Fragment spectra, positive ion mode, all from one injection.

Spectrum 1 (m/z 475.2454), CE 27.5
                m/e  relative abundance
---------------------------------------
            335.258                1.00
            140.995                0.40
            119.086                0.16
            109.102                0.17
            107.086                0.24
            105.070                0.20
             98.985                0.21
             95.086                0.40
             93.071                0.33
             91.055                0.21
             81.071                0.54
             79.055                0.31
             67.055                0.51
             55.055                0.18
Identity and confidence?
Fragments with one fitting formula: 119.086 C9H11+, 109.102 C8H13+, 107.086 C8H11+, 105.070 C8H9+, 95.086 C7H11+, 93.071 C7H9+, 91.055 C7H7+, 81.071 C6H9+, 79.055 C6H7+. Possible markers: 91.055 (benzyl or tropylium). Formula: undetermined. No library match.

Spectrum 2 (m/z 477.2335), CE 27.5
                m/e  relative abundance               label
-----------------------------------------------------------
            459.277                0.23
            385.237                0.23
            171.138                0.29         C10H19O2+
            163.060                0.50          C6H11O5+
            153.128                1.00          C10H17O+
            145.050                0.65           C6H9O4+
            135.117                0.49           C10H15+
            127.039                0.96           C6H7O3+
            107.086                0.40            C8H11+
            103.039                0.99           C4H7O3+
             99.045                0.41           C5H7O2+
             97.065                0.30            C6H9O+
             93.070                0.26             C7H9+
             85.029                0.73           C4H5O2+
Best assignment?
Ion C22H37O11+, likely [M+H]+ of C22H36O11; structure open.

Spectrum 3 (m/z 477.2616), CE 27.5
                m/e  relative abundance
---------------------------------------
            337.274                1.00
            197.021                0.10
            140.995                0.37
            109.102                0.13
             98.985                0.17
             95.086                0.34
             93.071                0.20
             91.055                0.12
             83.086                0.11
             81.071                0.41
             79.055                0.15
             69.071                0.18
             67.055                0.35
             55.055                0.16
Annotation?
Tentative formulas, best first: C23H42O8P+ 0.64. Top candidate: [M+H]+ of C23H41O8P. Under C23H42O8P+: peaks explained: 337.274 C21H37O3+, 197.021 C5H10O6P+, 140.995 C2H6O5P+, 109.102 C8H13+, 98.985 H4O4P+, 95.086 C7H11+, 93.071 C7H9+, 91.055 C7H7+, 83.086 C6H11+, 81.071 C6H9+, 79.055 C6H7+, 69.071 C5H9+, 67.055 C5H7+, 55.055 C4H7+. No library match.

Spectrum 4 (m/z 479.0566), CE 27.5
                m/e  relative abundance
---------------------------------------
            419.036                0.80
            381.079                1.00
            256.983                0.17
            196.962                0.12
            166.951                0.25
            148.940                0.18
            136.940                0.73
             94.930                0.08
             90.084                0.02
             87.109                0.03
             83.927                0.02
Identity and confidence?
Likely inorganic or metal-containing ion.

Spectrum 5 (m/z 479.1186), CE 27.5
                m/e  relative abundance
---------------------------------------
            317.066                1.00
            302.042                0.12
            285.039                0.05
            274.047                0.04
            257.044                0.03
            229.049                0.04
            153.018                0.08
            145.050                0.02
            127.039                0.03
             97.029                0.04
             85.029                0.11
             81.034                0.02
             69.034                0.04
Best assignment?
Composition C22H23O12+; not identified further.

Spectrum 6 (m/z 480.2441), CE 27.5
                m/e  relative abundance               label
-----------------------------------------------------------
            283.154                1.00
            227.128                0.39         C12H19O4+
            181.122                0.07         C11H17O2+
            163.112                0.31          C11H15O+
            145.101                0.12           C11H13+
            135.117                0.23           C10H15+
            121.101                0.06            C9H13+
            119.086                0.05            C9H11+
            107.086                0.11            C8H11+
             95.086                0.14            C7H11+
             93.070                0.11             C7H9+
             81.071                0.07             C6H9+
             79.055                0.08             C6H7+
             67.055                0.04             C5H7+
What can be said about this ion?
Ion C21H38NO11+, likely [M+NH4]+ of C21H34O11; structure open.

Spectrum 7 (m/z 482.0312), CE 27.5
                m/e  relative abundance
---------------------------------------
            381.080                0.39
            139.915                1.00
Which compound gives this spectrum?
Likely inorganic or metal-containing ion.

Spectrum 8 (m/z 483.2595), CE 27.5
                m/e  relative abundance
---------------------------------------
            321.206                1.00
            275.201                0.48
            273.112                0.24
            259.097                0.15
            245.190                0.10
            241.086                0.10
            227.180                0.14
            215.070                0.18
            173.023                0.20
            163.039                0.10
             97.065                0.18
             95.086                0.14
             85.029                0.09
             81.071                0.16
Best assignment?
Fragments with one fitting formula: 97.065 C6H9O+, 95.086 C7H11+, 85.029 C4H5O2+, 81.071 C6H9+. Formula: undetermined. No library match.

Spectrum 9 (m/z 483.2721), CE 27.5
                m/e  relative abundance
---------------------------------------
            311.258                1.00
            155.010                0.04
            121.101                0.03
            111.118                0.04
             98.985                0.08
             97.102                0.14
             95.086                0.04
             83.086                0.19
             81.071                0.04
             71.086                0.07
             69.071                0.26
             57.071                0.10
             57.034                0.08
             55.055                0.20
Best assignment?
Composition C22H44O9P+; not identified further.

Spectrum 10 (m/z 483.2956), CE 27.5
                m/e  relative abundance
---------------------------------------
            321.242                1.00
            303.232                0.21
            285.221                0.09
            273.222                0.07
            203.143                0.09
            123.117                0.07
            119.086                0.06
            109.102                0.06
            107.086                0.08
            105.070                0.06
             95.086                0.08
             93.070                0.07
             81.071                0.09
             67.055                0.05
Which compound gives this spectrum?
Fragments with one fitting formula: 123.117 C9H15+, 119.086 C9H11+, 109.102 C8H13+, 107.086 C8H11+, 105.070 C8H9+, 95.086 C7H11+, 93.070 C7H9+, 81.071 C6H9+, 67.055 C5H7+. Formula: undetermined. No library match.

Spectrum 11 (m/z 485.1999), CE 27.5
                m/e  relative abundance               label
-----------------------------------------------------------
            485.200                1.00 C21H34NaO11+ (precursor)
            323.147                0.06       C15H24NaO6+
            259.078                0.01
            249.110                0.02       C12H18NaO4+
            219.139                0.01         C14H19O2+
            203.053                0.01        C6H12NaO6+
            163.039                0.01           C9H7O3+
            127.039                0.01           C6H7O3+
            109.029                0.01           C6H5O2+
             85.029                0.01           C4H5O2+
             83.050                0.01            C5H7O+
             81.034                0.01            C5H5O+
             69.034                0.01            C4H5O+
             67.055                0.01             C5H7+
Identity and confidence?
Ion formula probably C21H34NaO11+.

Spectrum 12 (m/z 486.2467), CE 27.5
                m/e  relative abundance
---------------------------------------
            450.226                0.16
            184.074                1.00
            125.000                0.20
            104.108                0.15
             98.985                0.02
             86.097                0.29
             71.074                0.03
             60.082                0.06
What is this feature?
Fragments with one fitting formula: 104.108 C5H14NO+, 86.097 C5H12N+. Possible markers: 104.108 (choline). Tentative formulas, best first: C20H41NO10P+ 0.41; C25H37NNaO7+ 0.25. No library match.

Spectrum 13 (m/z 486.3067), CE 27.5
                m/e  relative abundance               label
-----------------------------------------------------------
            450.286                0.27        C25H40NO6+
            148.061                0.51         C5H10NO4+
            139.112                0.32           C9H15O+
            130.050                0.47          C5H8NO3+
            123.117                0.48            C9H15+
            121.102                0.28            C9H13+
            107.086                0.26            C8H11+
            102.055                0.53          C4H8NO2+
             97.102                0.37            C7H13+
             95.086                0.58            C7H11+
             93.071                0.35             C7H9+
             84.045                1.00           C4H6NO+
             81.071                0.73             C6H9+
             69.071                0.41             C5H9+
Annotation?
Ion C25H44NO8+, likely [M+H]+ of C25H43NO8; structure open.

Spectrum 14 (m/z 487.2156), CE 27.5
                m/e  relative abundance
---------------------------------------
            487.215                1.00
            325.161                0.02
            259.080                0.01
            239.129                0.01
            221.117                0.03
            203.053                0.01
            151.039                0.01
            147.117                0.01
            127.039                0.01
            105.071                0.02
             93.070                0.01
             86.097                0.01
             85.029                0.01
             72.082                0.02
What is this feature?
Fragments with one fitting formula: 127.039 C6H7O3+, 105.071 C8H9+, 93.070 C7H9+, 86.097 C5H12N+, 85.029 C4H5O2+. Formula: undetermined. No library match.

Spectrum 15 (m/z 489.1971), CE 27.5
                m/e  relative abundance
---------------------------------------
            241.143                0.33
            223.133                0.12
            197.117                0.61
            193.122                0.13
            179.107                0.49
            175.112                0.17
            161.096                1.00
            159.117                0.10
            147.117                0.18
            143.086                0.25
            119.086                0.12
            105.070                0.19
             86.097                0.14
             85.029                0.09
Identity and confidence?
Fragments with one fitting formula: 161.096 C11H13O+, 159.117 C12H15+, 147.117 C11H15+, 143.086 C11H11+, 119.086 C9H11+, 105.070 C8H9+, 86.097 C5H12N+, 85.029 C4H5O2+. Formula: undetermined. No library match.

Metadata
Species named by the depositors: Canna indica
Mass spectrometer: Q Exactive
Project: Reference metabolome of Canna indica, several tissues, redundant spectra removed
